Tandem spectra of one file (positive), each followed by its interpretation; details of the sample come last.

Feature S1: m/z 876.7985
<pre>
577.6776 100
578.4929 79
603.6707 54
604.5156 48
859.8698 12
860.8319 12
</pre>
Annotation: Best ion formula, uncertain: C55H106NO6+. RT 1677 s.

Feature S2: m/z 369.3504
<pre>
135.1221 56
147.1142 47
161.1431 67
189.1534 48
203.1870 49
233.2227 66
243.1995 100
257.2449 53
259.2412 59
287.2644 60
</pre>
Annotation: Composition C27H45+; not identified further. A better scan would help confirm this. Much of the strong signal is not assigned to this ion. RT 1679 s.

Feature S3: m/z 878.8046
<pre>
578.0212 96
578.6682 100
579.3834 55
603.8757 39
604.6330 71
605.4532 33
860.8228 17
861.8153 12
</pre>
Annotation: Best ion formula, uncertain: C55H106NO6+. The selected precursor is its M+2 isotope peak. RT 1679 s.

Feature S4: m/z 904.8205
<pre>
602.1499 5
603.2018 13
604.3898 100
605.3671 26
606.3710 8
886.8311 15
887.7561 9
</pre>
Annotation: Best ion formula, uncertain: C57H108NO6+. The selected precursor is its M+2 isotope peak. RT 1682 s.

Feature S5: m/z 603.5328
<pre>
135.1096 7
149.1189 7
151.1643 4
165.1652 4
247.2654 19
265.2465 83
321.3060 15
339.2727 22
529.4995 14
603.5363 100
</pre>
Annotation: Best ion formula, uncertain: C39H71O4+. Much of the strong signal is not assigned to this ion. RT 1682 s.

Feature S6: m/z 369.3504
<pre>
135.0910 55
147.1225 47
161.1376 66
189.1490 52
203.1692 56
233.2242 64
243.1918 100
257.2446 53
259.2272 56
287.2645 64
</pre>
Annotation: Best ion formula, uncertain: C27H45+. A better scan would help confirm this. Much of the strong signal is not assigned to this ion. RT 1688 s.

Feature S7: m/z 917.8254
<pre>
602.5477 14
603.6689 48
604.5798 47
617.6240 100 = C42H81O2+
618.6204 97 = C41H80NO2+
620.6914 15
629.6207 27
630.6742 25
899.9414 35
900.9204 60
</pre>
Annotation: Best ion formula, uncertain: C57H109N2O6+. A better scan would help confirm this. Confidence 0.77. RT 1689 s.

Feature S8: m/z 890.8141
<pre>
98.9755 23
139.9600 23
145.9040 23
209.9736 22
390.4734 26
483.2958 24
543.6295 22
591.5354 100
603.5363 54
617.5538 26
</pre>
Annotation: Composition C56H108NO6+; not identified further. RT 1692 s.

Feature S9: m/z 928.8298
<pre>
577.5211 14 = C37H69O4+
579.5318 13 = C37H71O4+
603.5303 17
605.5497 42 = C39H73O4+
627.5361 47 = C41H71O4+
629.5526 48 = C41H73O4+
631.5568 12
655.5427 23
893.7958 14 = C59H105O5+ loss of H2O + NH3
911.7929 100
</pre>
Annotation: Composition C59H110NO6+; not identified further. Class: Glycerolipids. Confidence 1.00. RT 1695 s.

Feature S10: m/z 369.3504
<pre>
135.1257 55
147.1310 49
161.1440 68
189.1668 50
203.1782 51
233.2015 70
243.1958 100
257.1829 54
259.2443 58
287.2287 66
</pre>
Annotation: Best ion formula, uncertain: C27H45+. A better scan would help confirm this. Much of the strong signal is not assigned to this ion. RT 1697 s.

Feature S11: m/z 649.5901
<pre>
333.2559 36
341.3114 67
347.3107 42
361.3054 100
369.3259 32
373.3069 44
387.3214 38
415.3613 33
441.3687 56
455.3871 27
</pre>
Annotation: Best ion formula, uncertain: C45H77O2+. A better scan would help confirm this. Much of the strong signal is not assigned to this ion. RT 1704 s.

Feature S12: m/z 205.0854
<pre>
91.0538 13 = C7H7+
93.0694 90 = C7H9+
95.0853 21
107.0853 88 = C8H11+ loss of C4H2O3
109.1008 23
121.1009 84 = C9H13+ loss of C3O3
123.1163 24
135.1168 66
149.1323 100
163.1477 12
</pre>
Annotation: Composition C12H13O3+; not identified further. Confidence 0.97. RT 1706 s.

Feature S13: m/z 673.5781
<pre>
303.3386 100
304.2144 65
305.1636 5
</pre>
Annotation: Composition C45H76NaO2+; not identified further. The selected precursor is its M+2 isotope peak. RT 1708 s.

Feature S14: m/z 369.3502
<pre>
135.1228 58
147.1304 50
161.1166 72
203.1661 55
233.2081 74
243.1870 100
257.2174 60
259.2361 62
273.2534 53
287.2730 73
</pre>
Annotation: Best ion formula, uncertain: C27H45+. A better scan would help confirm this. Much of the strong signal is not assigned to this ion. RT 1709 s.

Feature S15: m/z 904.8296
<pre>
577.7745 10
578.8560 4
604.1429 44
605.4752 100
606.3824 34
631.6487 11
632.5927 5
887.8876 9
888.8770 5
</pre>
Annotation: Best ion formula, uncertain: C57H110NO6+. Much of the strong signal is not assigned to this ion. RT 1710 s.

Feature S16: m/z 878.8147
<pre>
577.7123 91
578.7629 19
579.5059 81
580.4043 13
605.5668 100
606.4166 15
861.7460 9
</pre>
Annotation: Best ion formula, uncertain: C55H108NO6+. RT 1711 s.

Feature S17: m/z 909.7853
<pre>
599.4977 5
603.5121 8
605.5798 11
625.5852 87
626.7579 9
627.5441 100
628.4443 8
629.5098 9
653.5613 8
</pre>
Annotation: Composition C57H106NaO6+; not identified further. A better scan would help confirm this. RT 1718 s.

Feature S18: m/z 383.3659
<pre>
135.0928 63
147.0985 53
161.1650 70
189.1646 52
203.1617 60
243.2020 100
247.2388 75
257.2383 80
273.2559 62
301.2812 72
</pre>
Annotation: Composition C28H47+; not identified further. A better scan would help confirm this. Much of the strong signal is not assigned to this ion. RT 1719 s.

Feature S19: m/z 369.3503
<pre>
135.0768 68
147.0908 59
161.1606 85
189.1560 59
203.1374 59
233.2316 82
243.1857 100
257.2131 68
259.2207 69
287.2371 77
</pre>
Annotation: Best ion formula, uncertain: C27H45+. A better scan would help confirm this. Much of the strong signal is not assigned to this ion. RT 1721 s.

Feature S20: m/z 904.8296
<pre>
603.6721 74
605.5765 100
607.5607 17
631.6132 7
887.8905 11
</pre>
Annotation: Composition C57H110NO6+; not identified further. A better scan would help confirm this. RT 1722 s.

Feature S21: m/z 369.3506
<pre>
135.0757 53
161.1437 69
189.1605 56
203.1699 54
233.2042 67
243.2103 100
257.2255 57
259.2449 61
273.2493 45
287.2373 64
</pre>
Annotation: Best ion formula, uncertain: C27H45+. Much of the strong signal is not assigned to this ion. RT 1733 s.

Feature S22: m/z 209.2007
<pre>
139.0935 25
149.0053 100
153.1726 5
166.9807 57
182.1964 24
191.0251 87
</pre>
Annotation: Composition C13H25N2+; not identified further. A better scan would help confirm this. Much of the strong signal is not assigned to this ion. RT 1737 s.

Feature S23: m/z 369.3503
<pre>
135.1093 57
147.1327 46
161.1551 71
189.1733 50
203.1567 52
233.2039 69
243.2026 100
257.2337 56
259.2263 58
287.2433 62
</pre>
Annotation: Best ion formula, uncertain: C27H45+. A better scan would help confirm this. Much of the strong signal is not assigned to this ion. RT 1742 s.

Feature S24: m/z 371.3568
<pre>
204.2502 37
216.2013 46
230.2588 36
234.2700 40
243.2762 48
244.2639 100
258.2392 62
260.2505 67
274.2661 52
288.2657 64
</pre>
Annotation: Best ion formula, uncertain: C27H45+. The selected precursor is its M+2 isotope peak. RT 1743 s.

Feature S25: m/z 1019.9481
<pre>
95.0851 7 = C7H11+
109.1008 6 = C8H13+
135.1167 6 = C10H15+
147.1166 6 = C11H15+
149.1322 6 = C11H17+
369.3511 14 = C27H45+
689.6215 8 = C48H81O2+
697.6633 6 = C51H85+
737.6954 11 = C54H89+
1019.9492 100 = C72H123O2+ (precursor)
</pre>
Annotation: Ion C72H123O2+, likely [M+H]+ of C72H122O2; structure open. A better scan would help confirm this. Confidence 0.71. RT 1745 s.
Candidates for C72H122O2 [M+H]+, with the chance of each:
- CC(C)CCCC(C)C1CCC2C3CC=C4CC(CCCCCCCCC=CCCCCCCCC(=O)OC5CCC6(C)C(=CCC7C6CCC6(C)C(C(C)CCCC(C)C)CCC76)C5)CCC4(C)C3CCC12C (0.25)
- other (0.75)

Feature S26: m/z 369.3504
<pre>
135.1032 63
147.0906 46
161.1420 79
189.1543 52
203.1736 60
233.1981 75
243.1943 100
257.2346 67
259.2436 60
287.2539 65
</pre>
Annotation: Best ion formula, uncertain: C27H45+. A better scan would help confirm this. Much of the strong signal is not assigned to this ion. RT 1750 s.

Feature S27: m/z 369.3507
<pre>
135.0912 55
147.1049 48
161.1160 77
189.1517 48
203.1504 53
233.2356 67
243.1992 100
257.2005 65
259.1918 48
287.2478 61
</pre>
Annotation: Best ion formula, uncertain: C27H45+. A better scan would help confirm this. Much of the strong signal is not assigned to this ion. RT 1763 s.

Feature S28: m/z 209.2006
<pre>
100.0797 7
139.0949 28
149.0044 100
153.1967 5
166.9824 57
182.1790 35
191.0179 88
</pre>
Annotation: Composition C13H25N2+; not identified further. A better scan would help confirm this. Much of the strong signal is not assigned to this ion. RT 1766 s.

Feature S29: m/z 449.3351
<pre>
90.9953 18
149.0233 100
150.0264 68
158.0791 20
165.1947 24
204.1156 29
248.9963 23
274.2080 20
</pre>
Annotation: Best ion formula, uncertain: C26H45N2O4+. A better scan would help confirm this. RT 1766 s.

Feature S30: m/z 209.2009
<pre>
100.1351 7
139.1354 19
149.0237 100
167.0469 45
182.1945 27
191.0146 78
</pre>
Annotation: Likely siloxane background ion. A better scan would help confirm this. Confidence 0.93. RT 1778 s.

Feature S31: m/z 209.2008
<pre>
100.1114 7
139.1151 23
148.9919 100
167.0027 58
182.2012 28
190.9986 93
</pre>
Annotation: Composition C13H25N2+; not identified further. A better scan would help confirm this. Much of the strong signal is not assigned to this ion. RT 1789 s.

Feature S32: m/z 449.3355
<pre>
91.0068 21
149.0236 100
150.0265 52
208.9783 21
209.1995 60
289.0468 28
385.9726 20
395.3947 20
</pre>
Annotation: Best ion formula, uncertain: C26H45N2O4+. A better scan would help confirm this. RT 1789 s.

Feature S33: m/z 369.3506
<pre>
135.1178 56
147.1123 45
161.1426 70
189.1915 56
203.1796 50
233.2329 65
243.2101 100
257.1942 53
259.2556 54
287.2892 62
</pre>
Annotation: Best ion formula, uncertain: C27H45+. Much of the strong signal is not assigned to this ion. RT 1793 s.

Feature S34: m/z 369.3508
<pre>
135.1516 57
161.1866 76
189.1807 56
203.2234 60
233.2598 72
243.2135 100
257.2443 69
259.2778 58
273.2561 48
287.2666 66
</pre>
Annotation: Best ion formula, uncertain: C27H45+. A better scan would help confirm this. Much of the strong signal is not assigned to this ion. RT 1799 s.

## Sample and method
Organism or sample type: Homo sapiens
This injection: material: plasma; method: LC-MS positive mode, Orbitrap Velos, CSH column; extract: modified Folch chloroform/methanol
Data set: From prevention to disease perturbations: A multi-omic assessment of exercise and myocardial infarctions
